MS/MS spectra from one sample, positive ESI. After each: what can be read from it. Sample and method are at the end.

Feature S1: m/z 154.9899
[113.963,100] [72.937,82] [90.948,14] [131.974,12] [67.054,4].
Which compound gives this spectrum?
Reads as inorganic or metal-containing ion. Estimated probability 0.80. tR 401 s.

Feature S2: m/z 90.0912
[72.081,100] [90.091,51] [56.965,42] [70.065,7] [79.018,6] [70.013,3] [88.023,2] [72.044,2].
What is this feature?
[M+H]+ of C4H11NO; a weak lead is Dimethylethanolamine, CN(C)CCO or something close to it. Likely class: Organonitrogen compounds. Estimated probability 0.51. tR 406 s.
Possible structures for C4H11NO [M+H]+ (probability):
49% Dimethylethanolamine, CN(C)CCO
51% other
Peak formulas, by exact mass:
90.091 C4H12NO+ (precursor)
72.081 C4H10N+ (H2O lost)

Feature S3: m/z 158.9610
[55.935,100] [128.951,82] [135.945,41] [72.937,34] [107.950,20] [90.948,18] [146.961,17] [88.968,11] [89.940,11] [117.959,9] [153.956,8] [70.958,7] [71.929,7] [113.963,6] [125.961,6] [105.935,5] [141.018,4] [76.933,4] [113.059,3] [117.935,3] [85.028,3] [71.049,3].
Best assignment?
Reads as inorganic or metal-containing ion. Estimated probability 0.80. tR 412 s.

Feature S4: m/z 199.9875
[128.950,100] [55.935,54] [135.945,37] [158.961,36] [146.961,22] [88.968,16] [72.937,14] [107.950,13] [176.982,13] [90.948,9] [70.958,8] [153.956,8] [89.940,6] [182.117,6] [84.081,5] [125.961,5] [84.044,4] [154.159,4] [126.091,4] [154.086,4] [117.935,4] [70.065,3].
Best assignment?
Reads as inorganic or metal-containing ion. Estimated probability 0.80. tR 405 s.

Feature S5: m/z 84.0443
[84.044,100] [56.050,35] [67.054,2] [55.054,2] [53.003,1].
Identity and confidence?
C4H6NO+; most likely C4H5NO as [M+H]+. No structure assigned. Estimated probability 0.80. tR 404 s.
Peak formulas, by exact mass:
84.044 C4H6NO+ (precursor)
56.050 C3H6N+ (CO lost)

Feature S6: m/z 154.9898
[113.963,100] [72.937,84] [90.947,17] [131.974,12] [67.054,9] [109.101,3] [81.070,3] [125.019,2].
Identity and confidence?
Reads as inorganic or metal-containing ion. Estimated probability 0.80. tR 411 s.

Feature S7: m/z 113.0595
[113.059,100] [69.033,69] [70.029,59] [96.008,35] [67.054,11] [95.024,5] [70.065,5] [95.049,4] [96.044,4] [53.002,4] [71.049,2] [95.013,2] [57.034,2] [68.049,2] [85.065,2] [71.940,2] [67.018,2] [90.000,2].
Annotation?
The ion is C6H9O2+. tR 413 s.

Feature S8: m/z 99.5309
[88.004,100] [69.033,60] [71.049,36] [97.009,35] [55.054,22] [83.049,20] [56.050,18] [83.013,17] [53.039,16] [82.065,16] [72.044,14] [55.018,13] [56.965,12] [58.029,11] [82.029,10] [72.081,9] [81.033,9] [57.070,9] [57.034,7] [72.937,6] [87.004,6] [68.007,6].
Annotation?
No confident formula. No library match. tR 404 s.

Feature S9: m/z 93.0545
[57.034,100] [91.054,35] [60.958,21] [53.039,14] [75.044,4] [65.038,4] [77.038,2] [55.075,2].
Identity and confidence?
[M+H]+ of C3H8O3; a weak lead is Glycerol, OCC(O)CO or something close to it. Likely class: Organooxygen compounds. Estimated probability 0.51. tR 409 s.
Possible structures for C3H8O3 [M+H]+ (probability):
49% Glycerol, OCC(O)CO
51% other
Peak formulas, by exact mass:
75.044 C3H7O2+ (H2O lost)
57.034 C3H5O+ (2 H2O lost)

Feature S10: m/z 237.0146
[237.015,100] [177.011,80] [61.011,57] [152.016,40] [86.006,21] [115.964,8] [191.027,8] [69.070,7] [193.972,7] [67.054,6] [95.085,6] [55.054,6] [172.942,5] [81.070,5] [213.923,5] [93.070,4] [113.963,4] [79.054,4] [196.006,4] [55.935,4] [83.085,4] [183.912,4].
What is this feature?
Tentatively 2-(4,5-dihydro-1,3-thiazol-2-yl)-1,3-benzothiazol-6-ol, Oc1ccc2nc(C3=NCCS3)sc2c1 (C10H8N2OS2, [M+H]+). Likely class: Benzothiazoles. Estimated probability 0.52. tR 407 s.
Possible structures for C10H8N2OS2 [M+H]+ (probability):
52% 2-(4,5-dihydro-1,3-thiazol-2-yl)-1,3-benzothiazol-6-ol, Oc1ccc2nc(C3=NCCS3)sc2c1
4% 2-(4,5-dihydro-1,3-thiazol-2-yl)-1,2-benzothiazol-3-one, O=c1c2ccccc2sn1C1=NCCS1
4% 2-(4,5-dihydro-1,3-thiazol-2-yl)-1,3-benzothiazol-4-ol, Oc1cccc2sc(C3=NCCS3)nc12
40% other
Peak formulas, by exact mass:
237.015 C10H9N2OS2+ (precursor)
191.027 C9H7N2OS+ (CH2S lost)
177.011 C8H5N2OS+ (C2H4S lost)
152.016 C7H6NOS+ (C3H3NS lost)
86.006 C3H4NS+ (C7H5NOS lost)
79.054 C6H7+ (C4H2N2OS2 lost)
61.011 C2H5S+ (C8H4N2OS lost)

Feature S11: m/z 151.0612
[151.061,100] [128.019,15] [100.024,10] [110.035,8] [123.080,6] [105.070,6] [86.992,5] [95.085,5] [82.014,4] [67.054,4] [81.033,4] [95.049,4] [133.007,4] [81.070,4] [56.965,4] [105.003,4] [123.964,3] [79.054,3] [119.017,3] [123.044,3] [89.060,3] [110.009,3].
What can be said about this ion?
The ion is C6H7N4O+. tR 405 s.

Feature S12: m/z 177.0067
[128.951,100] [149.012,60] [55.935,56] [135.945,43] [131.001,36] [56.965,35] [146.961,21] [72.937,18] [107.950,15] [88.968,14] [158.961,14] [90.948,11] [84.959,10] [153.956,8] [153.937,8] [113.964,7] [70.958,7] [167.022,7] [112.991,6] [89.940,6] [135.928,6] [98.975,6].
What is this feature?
Reads as inorganic or metal-containing ion. Estimated probability 0.80. tR 411 s.

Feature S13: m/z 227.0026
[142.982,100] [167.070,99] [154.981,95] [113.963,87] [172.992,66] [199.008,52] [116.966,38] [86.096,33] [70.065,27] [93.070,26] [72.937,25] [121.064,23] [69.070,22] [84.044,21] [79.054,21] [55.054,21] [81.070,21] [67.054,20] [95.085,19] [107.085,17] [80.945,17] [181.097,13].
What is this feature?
Losses from the precursor: CO to 199.008, C6H10O4 to 80.945. No confident formula. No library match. tR 400 s.

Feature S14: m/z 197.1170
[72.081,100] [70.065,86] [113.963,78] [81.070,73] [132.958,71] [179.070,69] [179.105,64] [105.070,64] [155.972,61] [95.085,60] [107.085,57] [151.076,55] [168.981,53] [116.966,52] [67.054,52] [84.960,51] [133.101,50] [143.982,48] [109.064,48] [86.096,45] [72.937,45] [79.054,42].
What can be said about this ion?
Losses from the precursor: C2H6O to 151.076, CH2O2 + H2O to 133.101. Low-mass fragments fit 133.101 C10H13+, 109.064 C7H9O+, 107.085 C8H11+, 105.070 C8H9+, 95.085 C7H11+, 86.096 C5H12N+, 81.070 C6H9+, 79.054 C6H7+, 72.081 C4H10N+, 67.054 C5H7+. Possible markers: 86.096 (leucine or isoleucine immonium). No confident formula. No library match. tR 403 s.

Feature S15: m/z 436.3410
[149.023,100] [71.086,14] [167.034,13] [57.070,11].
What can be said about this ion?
C26H46NO4+; most likely C26H42O4 as [M+NH4]+. No structure assigned. Likely class: Benzene and substituted derivatives. Estimated probability 0.93. tR 401 s.
Possible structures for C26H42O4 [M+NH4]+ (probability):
11% Dinonyl phthalate, CCCCCCCCCOC(=O)c1ccccc1C(=O)OCCCCCCCCC
5% Octyl decyl phthalate, CCCCCCCCCCOC(=O)c1ccccc1C(=O)OCCCCCCCC
4% 1-O-heptyl 2-O-undecyl benzene-1,2-dicarboxylate, CCCCCCCCCCCOC(=O)c1ccccc1C(=O)OCCCCCCC
3% bis(2-ethylheptyl) benzene-1,2-dicarboxylate, CCCCCC(CC)COC(=O)c1ccccc1C(=O)OCC(CC)CCCCC
77% other
Peak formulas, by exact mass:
167.034 C8H7O4+
149.023 C8H5O3+
71.086 C5H11+
57.070 C4H9+

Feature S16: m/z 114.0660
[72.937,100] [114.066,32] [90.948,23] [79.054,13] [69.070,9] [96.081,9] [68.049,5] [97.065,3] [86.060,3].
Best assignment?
Best ion formula, uncertain: C4H8N3O+. tR 402 s.

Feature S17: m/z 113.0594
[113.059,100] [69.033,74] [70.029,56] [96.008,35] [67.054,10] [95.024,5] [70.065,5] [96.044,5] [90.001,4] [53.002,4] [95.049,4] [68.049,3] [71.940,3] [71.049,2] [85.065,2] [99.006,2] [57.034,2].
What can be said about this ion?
The ion is C6H9O2+. tR 402 s.

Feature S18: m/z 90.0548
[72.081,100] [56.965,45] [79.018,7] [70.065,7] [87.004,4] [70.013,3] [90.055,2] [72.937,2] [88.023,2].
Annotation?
The ion is C3H8NO2+. Much of the strong signal is not assigned to this ion. tR 408 s.

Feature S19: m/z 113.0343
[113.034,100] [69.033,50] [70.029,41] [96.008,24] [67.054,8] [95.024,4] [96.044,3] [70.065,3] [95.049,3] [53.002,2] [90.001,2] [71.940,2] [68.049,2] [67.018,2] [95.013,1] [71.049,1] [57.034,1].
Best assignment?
The ion is C4H5N2O2+. Likely class: Diazines. Estimated probability 1.00. tR 412 s.
Peak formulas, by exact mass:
113.034 C4H5N2O2+ (precursor)
96.008 C4H2NO2+ (NH3 lost)
95.024 C4H3N2O+ (H2O lost)
70.029 C3H4NO+ (HNCO lost)
53.002 C3HO+ (CH4N2O lost)

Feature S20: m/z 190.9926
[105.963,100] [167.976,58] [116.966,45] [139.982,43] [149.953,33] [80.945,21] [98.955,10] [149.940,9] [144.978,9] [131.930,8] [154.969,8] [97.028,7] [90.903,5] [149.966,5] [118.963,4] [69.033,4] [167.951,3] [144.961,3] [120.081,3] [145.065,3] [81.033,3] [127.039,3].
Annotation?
Reads as inorganic or metal-containing ion. Estimated probability 0.80. tR 409 s.

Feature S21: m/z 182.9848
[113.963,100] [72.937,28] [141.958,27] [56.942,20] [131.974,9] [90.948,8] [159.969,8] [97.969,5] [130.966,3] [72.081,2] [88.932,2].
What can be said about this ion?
Reads as inorganic or metal-containing ion. Estimated probability 0.80. tR 408 s.

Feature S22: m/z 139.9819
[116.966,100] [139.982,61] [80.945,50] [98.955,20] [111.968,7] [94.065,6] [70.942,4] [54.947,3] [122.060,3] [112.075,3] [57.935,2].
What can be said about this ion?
Reads as inorganic or metal-containing ion. Estimated probability 0.80. tR 405 s.

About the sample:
Sample origin: Mus musculus
Acquired on: Q Exactive
Study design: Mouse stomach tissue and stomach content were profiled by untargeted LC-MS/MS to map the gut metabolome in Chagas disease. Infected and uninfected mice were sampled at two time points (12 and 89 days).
Material: stomach tissue
Method: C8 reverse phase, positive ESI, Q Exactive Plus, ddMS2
Project: Mice GIMap Stomach Positive
MassIVE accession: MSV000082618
